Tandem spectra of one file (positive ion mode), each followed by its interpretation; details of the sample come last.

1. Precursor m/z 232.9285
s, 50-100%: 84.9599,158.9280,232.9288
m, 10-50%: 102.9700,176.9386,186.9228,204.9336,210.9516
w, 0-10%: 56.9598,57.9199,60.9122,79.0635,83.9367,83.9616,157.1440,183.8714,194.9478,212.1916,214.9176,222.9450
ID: Reads as inorganic or metal-containing ion. Elutes at 212 s.

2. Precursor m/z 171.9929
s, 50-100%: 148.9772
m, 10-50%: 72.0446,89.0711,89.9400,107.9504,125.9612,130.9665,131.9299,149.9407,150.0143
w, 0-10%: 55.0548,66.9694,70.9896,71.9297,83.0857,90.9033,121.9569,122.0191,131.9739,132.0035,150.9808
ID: Reads as inorganic or metal-containing ion. Elutes at 240 s.

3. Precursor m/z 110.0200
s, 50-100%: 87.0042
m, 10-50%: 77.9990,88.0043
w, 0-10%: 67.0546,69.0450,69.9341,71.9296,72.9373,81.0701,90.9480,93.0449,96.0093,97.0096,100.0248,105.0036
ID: Likely magnesium adduct ion: MgC2H4N3O+. A better scan would help confirm this. Elutes at 213 s.

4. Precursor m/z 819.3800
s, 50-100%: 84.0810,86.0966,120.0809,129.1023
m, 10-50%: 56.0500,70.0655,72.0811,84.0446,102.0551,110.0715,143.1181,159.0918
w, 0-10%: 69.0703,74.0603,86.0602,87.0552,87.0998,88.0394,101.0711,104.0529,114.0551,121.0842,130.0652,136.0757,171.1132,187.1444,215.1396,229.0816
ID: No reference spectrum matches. No confident formula. Low-mass fragments fit 159.0918 C10H11N2+, 143.1181 C7H15N2O+, 129.1023 C6H13N2O+, 120.0809 C8H10N+, 114.0551 C5H8NO2+, 110.0715 C5H8N3+, 102.0551 C4H8NO2+, 101.0711 C4H9N2O+, 88.0394 C3H6NO2+, 87.0552 C3H7N2O+, 86.0966 C5H12N+, 86.0602 C4H8NO+, 84.0810 C5H10N+, 84.0446 C4H6NO+, 74.0603 C3H8NO+, 72.0811 C4H10N+, 70.0655 C4H8N+, 69.0703 C5H9+, 56.0500 C3H6N+. Elutes at 250 s.

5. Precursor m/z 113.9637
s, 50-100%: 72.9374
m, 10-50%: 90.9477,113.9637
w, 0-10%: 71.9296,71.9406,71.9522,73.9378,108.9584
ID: Likely iron adduct ion: FeC2H4NO+. Elutes at 232 s.

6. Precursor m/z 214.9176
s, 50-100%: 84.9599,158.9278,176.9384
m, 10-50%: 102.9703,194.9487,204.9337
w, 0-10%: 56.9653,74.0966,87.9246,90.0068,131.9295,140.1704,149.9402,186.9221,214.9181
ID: Reads as inorganic or metal-containing ion. Elutes at 239 s.

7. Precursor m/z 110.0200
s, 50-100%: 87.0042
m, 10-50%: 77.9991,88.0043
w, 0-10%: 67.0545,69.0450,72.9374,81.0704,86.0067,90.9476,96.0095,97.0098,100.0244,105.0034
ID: Likely magnesium adduct ion: MgC2H4N3O+. A better scan would help confirm this. Elutes at 243 s.

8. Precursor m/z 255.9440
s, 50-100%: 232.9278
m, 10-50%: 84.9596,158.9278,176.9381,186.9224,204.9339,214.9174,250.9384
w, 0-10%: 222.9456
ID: Reads as inorganic or metal-containing ion. Elutes at 241 s.

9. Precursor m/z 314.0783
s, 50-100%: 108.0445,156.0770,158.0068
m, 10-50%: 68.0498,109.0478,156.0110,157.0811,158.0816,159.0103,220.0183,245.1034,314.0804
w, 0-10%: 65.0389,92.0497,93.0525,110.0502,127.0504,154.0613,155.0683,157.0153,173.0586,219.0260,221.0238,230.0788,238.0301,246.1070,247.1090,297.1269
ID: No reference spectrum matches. No confident formula. Low-mass fragments fit 158.0816 C7H12NO3+, 156.0770 C6H10N3O2+, 108.0445 C6H6NO+, 92.0497 C6H6N+, 68.0498 C4H6N+. Elutes at 217 s.

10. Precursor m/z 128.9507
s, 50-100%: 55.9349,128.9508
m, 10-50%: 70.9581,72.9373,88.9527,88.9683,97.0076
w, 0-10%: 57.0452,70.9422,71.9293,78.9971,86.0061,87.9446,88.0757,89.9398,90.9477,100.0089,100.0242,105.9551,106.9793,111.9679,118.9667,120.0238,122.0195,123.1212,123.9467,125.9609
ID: Reads as inorganic or metal-containing ion. Elutes at 255 s.

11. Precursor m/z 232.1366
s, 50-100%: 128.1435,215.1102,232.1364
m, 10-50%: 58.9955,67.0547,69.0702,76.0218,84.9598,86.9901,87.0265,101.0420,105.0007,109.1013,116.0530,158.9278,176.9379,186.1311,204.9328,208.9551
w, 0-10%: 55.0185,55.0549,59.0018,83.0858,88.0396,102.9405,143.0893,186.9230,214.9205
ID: Tentatively 2-heptyl-1,3-thiazolidine-4-carboxylic acid, CCCCCCCC1NC(C(=O)O)CS1 (C11H21NO2S, [M+H]+). Likely class: Carboxylic acids and derivatives. Elutes at 236 s.
Annotated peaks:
  232.1364: C11H22NO2S+ precursor
  215.1102: C11H19O2S+ loss of NH3
  186.1311: C10H20NS+ loss of CH2O2
  128.1435: C8H18N+
  116.0530: C5H10NS+
  109.1013: C8H13+
  105.0007: C3H5O2S+
  101.0420: C5H9S+
  88.0396: C3H6NO2+
  87.0265: C4H7S+
  86.9901: C3H3OS+
  83.0858: C6H11+
  76.0218: C2H6NS+
  69.0702: C5H9+
  67.0547: C5H7+
  58.9955: C2H3S+
  55.0549: C4H7+
  55.0185: C3H3O+
Chance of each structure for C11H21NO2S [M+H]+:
  2-heptyl-1,3-thiazolidine-4-carboxylic acid, CCCCCCCC1NC(C(=O)O)CS1, p=0.52
  2-heptan-3-yl-1,3-thiazolidine-4-carboxylic acid, CCCCC(CC)C1NC(C(=O)O)CS1, p=0.06
  none of these, p=0.42

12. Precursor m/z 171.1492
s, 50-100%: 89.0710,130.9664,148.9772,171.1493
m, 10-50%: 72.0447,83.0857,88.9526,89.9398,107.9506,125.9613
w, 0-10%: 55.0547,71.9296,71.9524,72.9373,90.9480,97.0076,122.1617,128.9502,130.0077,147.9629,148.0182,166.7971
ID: Tentative composition C9H19N2O+. Some main peaks are unassigned, so the spectrum may be mixed. Elutes at 238 s.

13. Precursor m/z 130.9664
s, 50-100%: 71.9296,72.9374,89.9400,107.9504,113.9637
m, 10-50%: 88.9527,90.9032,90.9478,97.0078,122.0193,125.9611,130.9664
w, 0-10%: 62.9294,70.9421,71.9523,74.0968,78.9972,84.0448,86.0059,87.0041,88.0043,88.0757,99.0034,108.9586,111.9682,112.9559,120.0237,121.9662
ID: Reads as inorganic or metal-containing ion. Elutes at 247 s.

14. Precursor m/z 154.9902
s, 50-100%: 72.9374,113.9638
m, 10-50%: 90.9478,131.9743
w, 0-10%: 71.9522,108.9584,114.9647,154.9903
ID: Reads as inorganic or metal-containing ion. Elutes at 232 s.

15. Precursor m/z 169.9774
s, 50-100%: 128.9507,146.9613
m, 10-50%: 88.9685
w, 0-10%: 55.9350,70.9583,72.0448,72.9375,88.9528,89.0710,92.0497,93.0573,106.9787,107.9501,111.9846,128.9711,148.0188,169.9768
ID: Reads as inorganic or metal-containing ion. Elutes at 255 s.

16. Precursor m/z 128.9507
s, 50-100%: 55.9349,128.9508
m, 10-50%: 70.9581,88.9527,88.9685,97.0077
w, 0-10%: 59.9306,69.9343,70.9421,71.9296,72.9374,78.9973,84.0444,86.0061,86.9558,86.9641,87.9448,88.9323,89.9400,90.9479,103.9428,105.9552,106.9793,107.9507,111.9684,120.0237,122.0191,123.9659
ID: Reads as inorganic or metal-containing ion. Elutes at 216 s.

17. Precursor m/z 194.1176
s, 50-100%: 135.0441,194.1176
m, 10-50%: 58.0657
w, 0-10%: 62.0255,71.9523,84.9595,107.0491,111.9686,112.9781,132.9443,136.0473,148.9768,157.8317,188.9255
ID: Tentatively (4-carboxyphenyl)methyl-trimethylazanium, C[N+](C)(C)Cc1ccc(C(=O)O)cc1 (C11H16NO2, [M]+). Elutes at 250 s.
Annotated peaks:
  194.1176: C11H16NO2+ precursor
  135.0441: C8H7O2+ loss of C3H9N
  107.0491: C7H7O+ loss of C4H9NO
  58.0657: C3H8N+
Chance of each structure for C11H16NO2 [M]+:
  (4-carboxyphenyl)methyl-trimethylazanium, C[N+](C)(C)Cc1ccc(C(=O)O)cc1, p=0.58
  (3-carboxyphenyl)methyl-trimethylazanium, C[N+](C)(C)Cc1cccc(C(=O)O)c1, p=0.06
  none of these, p=0.36

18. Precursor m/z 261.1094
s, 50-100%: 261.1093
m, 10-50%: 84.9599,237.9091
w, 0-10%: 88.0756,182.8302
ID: Reads as inorganic or metal-containing ion. A better scan would help confirm this. Elutes at 256 s.

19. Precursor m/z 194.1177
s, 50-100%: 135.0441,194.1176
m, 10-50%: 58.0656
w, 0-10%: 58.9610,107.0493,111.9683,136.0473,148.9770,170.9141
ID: Tentatively (4-carboxyphenyl)methyl-trimethylazanium, C[N+](C)(C)Cc1ccc(C(=O)O)cc1 (C11H16NO2, [M]+). Elutes at 220 s.
Annotated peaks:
  194.1176: C11H16NO2+ precursor
  135.0441: C8H7O2+ loss of C3H9N
  107.0493: C7H7O+ loss of C4H9NO
  58.0656: C3H8N+
Chance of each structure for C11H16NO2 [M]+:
  (4-carboxyphenyl)methyl-trimethylazanium, C[N+](C)(C)Cc1ccc(C(=O)O)cc1, p=0.58
  (3-carboxyphenyl)methyl-trimethylazanium, C[N+](C)(C)Cc1cccc(C(=O)O)c1, p=0.06
  none of these, p=0.36

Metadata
Organism or sample type: Mus musculus
MS platform: Q Exactive
Study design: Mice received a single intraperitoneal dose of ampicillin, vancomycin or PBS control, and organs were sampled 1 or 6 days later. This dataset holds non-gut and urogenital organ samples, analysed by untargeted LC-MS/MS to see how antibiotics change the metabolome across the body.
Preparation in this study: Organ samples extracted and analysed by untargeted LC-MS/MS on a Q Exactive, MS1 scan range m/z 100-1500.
Material: brain
Sex: female
Title: ABX 3D Mouse Plates 22-28
